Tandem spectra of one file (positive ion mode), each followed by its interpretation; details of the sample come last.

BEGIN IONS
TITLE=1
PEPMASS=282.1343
109.0658 13 C7H9O+
110.0737 9
122.1017 6
132.0665 78 C5H10NO3+
133.0748 16
142.1266 7
151.0757 100 C9H11O2+
152.0737 9
165.1409 7
168.1040 7
182.1674 12
184.9586 8
206.9204 7
209.8731 7
219.1232 7
263.9000 11
264.9186 9
270.9331 7
END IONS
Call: Best ion formula, uncertain: C14H20NO5+. Estimated probability 0.58. Eluted at 472 s.

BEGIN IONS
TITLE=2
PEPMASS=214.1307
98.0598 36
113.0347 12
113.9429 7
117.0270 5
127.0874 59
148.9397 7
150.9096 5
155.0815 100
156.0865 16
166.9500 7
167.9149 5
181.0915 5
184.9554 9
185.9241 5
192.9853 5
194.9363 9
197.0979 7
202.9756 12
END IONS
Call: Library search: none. Formula: undetermined. Eluted at 70 s.

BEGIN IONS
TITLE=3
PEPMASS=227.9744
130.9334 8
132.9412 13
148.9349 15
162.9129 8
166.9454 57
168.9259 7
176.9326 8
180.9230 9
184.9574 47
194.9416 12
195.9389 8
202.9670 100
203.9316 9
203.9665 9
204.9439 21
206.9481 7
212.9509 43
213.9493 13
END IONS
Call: Likely inorganic or metal-containing ion. Estimated probability 0.80. Eluted at 372 s.

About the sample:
Study organism: Colostethus panamansis
Mass spectrometer: maXis
Study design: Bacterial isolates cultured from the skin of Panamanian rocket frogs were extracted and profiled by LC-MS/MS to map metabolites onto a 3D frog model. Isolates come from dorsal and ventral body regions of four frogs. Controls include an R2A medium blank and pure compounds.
This injection: medium: R2A broth; extract: ethyl acetate; setting: ventral skin
Project: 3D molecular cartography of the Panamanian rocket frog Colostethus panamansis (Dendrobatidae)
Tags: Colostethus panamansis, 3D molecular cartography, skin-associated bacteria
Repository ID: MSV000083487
